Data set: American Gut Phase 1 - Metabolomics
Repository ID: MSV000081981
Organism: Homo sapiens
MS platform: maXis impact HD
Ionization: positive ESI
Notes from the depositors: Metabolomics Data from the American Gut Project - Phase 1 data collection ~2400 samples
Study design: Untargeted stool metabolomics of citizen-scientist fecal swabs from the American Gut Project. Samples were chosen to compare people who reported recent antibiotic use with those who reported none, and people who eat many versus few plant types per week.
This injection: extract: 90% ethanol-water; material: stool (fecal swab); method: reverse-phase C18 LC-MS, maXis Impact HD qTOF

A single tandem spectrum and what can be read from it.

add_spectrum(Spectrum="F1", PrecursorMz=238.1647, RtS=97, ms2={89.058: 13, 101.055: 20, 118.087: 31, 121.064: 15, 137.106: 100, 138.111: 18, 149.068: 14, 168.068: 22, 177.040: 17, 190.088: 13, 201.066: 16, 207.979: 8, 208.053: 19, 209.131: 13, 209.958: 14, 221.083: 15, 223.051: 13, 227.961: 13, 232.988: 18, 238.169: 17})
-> Small ions: 137.106 C8H13N2+, 118.087 C5H12NO2+.
